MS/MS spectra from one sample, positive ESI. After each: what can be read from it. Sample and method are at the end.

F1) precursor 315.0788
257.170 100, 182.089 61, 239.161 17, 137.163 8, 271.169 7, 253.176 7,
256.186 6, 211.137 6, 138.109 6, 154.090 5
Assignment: Tentative composition C10H16N2NaO8+. This scan alone may not settle the call. Some main peaks are unassigned, so the spectrum may be mixed. Retention 229 s.

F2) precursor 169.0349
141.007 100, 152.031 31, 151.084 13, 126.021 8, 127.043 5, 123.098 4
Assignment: Tentative composition C5H5N4O3+. This scan alone may not settle the call. Some main peaks are unassigned, so the spectrum may be mixed. Retention 226 s.

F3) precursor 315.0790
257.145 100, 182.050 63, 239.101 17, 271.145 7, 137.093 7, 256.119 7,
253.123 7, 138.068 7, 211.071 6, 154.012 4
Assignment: Ion formula C10H16N2NaO8+; adduct and structure open. This scan alone may not settle the call. Some main peaks are unassigned, so the spectrum may be mixed. Retention 230 s.

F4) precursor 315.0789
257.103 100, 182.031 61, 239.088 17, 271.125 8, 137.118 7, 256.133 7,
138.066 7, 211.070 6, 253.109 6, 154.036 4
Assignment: Tentative composition C10H16N2NaO8+. This scan alone may not settle the call. Some main peaks are unassigned, so the spectrum may be mixed. Retention 228 s.

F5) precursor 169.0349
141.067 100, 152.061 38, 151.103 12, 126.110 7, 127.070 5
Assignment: Ion formula C5H5N4O3+; adduct and structure open. This scan alone may not settle the call. Some main peaks are unassigned, so the spectrum may be mixed. Retention 224 s.

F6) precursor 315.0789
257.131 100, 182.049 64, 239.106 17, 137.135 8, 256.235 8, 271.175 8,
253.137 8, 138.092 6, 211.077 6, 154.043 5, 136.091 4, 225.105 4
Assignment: Ion formula C10H16N2NaO8+; adduct and structure open. This scan alone may not settle the call. Some main peaks are unassigned, so the spectrum may be mixed. Retention 231 s.

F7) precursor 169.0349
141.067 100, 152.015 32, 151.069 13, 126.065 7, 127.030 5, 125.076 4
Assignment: Tentative composition C5H5N4O3+. This scan alone may not settle the call. Some main peaks are unassigned, so the spectrum may be mixed. Retention 225 s.

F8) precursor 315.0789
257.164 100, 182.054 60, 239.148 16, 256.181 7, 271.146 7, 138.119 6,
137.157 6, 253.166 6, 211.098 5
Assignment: Ion formula C10H16N2NaO8+; adduct and structure open. This scan alone may not settle the call. Some main peaks are unassigned, so the spectrum may be mixed. Retention 232 s.

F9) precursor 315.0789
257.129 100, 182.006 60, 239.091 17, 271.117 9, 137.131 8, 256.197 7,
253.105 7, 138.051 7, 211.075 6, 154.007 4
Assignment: Tentative composition C10H16N2NaO8+. This scan alone may not settle the call. Some main peaks are unassigned, so the spectrum may be mixed. Retention 233 s.

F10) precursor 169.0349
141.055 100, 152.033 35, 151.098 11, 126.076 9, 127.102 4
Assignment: Ion formula C5H5N4O3+; adduct and structure open. This scan alone may not settle the call. Some main peaks are unassigned, so the spectrum may be mixed. Retention 223 s.

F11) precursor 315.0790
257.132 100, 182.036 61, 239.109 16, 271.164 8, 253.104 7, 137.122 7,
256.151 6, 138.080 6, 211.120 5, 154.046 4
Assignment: Ion formula C10H16N2NaO8+; adduct and structure open. This scan alone may not settle the call. Some main peaks are unassigned, so the spectrum may be mixed. Retention 225 s.

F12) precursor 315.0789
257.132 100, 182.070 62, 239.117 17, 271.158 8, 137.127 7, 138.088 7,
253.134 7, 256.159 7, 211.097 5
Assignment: Ion formula C10H16N2NaO8+; adduct and structure open. This scan alone may not settle the call. Some main peaks are unassigned, so the spectrum may be mixed. Retention 226 s.

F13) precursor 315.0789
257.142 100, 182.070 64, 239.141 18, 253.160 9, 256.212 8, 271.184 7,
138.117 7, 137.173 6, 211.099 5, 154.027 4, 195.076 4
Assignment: Tentative composition C10H16N2NaO8+. This scan alone may not settle the call. Some main peaks are unassigned, so the spectrum may be mixed. Retention 224 s.

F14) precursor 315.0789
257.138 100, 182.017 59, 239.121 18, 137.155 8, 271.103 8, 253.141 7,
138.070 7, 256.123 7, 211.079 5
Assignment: Tentative composition C10H16N2NaO8+. This scan alone may not settle the call. Some main peaks are unassigned, so the spectrum may be mixed. Retention 223 s.

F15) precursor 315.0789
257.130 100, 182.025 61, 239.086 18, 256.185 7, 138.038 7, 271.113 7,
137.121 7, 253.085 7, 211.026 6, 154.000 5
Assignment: Ion formula C10H16N2NaO8+; adduct and structure open. This scan alone may not settle the call. Some main peaks are unassigned, so the spectrum may be mixed. Retention 227 s.

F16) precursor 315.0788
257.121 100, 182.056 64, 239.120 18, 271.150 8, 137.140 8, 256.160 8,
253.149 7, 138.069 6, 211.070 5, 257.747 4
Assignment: Ion formula C10H16N2NaO8+; adduct and structure open. This scan alone may not settle the call. Some main peaks are unassigned, so the spectrum may be mixed. Retention 234 s.

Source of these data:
Organism or sample type: Homo sapiens
Acquired on: LTQ Orbitrap Velos (Thermo Scientific)
Study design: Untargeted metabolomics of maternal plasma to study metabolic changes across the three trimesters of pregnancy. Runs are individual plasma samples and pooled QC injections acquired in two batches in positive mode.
Material: maternal plasma
Data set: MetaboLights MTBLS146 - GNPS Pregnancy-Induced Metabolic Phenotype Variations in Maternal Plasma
